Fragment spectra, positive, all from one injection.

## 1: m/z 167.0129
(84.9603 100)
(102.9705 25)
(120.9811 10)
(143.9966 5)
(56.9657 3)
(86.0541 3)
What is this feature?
Likely inorganic or metal-containing ion. Estimated probability 0.80. RT 2 s.

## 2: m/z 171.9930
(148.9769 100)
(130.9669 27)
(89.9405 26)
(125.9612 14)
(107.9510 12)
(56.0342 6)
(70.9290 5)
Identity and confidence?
Likely inorganic or metal-containing ion. Estimated probability 0.80. RT 11 s.

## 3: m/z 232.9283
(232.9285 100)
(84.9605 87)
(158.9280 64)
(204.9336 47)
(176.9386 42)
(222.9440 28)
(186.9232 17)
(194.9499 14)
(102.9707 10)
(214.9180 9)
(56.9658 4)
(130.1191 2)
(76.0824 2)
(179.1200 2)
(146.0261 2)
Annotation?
Likely inorganic or metal-containing ion. Estimated probability 0.80. RT 24 s.

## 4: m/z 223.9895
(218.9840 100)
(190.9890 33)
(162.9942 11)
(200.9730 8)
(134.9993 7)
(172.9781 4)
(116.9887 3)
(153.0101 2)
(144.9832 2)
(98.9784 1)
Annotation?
Likely metal adduct ion. Estimated probability 0.58. RT 26 s.

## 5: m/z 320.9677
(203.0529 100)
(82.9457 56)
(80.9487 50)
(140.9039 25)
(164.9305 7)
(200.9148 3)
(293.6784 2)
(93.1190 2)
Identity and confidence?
Likely inorganic or metal-containing ion. Estimated probability 0.80. RT 30 s.

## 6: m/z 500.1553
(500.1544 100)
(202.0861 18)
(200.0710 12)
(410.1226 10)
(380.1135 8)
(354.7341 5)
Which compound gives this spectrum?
Ion formula probably C25H26NO10+. Estimated probability 0.60. RT 37 s.
Peak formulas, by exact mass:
- 200.0710: C12H10NO2+
- 202.0861: C12H12NO2+
- 380.1135: C21H18NO6+
- 500.1544: precursor

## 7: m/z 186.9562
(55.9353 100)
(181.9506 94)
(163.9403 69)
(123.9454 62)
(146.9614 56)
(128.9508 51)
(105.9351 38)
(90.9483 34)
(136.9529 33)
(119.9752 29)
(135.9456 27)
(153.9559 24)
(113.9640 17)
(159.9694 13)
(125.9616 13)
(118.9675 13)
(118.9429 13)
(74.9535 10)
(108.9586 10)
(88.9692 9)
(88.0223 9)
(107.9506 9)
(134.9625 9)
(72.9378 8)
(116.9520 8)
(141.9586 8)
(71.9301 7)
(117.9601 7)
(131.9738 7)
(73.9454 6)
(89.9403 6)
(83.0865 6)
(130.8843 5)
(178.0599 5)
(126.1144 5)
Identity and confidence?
Likely inorganic or metal-containing ion. Estimated probability 0.80. RT 69 s.

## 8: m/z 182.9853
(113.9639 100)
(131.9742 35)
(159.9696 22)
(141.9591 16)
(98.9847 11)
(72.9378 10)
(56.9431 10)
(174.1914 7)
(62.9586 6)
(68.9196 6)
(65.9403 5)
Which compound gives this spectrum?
Likely inorganic or metal-containing ion. Estimated probability 0.80. RT 275 s.

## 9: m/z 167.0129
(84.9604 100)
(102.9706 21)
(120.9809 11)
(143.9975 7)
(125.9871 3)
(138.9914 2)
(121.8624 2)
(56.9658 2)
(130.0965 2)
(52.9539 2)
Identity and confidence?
Likely inorganic or metal-containing ion. Estimated probability 0.80. RT 309 s.

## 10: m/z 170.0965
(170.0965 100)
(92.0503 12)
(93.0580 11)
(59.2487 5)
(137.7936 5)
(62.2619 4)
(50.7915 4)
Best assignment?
Composition C12H12N+; not identified further. Estimated probability 1.00. RT 361 s.
Peak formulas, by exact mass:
- 92.0503: C6H6N+ (loss of C6H6)
- 93.0580: C6H7N+•
- 170.0965: precursor

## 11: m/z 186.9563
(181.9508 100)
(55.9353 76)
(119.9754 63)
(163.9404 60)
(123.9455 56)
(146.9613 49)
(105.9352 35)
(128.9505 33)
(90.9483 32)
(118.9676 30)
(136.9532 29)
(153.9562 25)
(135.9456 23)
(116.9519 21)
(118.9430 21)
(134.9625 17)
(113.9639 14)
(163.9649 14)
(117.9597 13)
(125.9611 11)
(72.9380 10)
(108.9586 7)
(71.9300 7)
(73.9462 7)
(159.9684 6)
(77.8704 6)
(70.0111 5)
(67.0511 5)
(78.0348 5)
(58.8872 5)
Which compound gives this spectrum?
Likely inorganic or metal-containing ion. Estimated probability 0.80. RT 399 s.

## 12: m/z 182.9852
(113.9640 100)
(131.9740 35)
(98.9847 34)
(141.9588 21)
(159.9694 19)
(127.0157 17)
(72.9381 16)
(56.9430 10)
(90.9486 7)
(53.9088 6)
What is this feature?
Likely inorganic or metal-containing ion. Estimated probability 0.80. RT 423 s.

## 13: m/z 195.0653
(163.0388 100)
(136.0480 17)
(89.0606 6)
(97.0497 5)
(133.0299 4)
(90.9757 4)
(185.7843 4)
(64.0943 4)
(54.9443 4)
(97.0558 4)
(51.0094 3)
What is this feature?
Neutral losses: CH4O to 163.0388. Candidate ion formulas, none certain: C10H11O4+ (31% of fragment height). The first would be C10H10O4 as [M+H]+. RT 463 s.

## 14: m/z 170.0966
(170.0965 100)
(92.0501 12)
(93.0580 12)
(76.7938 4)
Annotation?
Composition C12H12N+; not identified further. Estimated probability 1.00. RT 554 s.
Peak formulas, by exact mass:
- 92.0501: C6H6N+ (loss of C6H6)
- 93.0580: C6H7N+•
- 170.0965: precursor

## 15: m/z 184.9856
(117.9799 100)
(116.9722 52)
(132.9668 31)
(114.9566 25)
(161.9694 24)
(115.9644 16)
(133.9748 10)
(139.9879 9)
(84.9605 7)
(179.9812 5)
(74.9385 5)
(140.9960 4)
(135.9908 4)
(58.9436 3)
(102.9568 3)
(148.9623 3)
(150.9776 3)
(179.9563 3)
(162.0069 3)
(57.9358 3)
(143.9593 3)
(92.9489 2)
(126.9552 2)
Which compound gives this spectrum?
Likely inorganic or metal-containing ion. Estimated probability 0.80. RT 585 s.

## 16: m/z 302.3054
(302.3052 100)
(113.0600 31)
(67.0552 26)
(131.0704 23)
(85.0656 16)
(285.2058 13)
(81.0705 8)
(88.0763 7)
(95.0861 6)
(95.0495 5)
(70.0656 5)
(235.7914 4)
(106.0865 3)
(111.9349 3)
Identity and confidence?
Composition C18H40NO2+; not identified further. RT 586 s.

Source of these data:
Sample origin: Pueraria montana var. lobata
Acquired on: orbitrap Q-Exactive focus
Treatment: no jejunum exposure
Material: extract stock solution in buffer
Time: 0 min
Title: 2107 absorption Pueraria montana lobata
MassIVE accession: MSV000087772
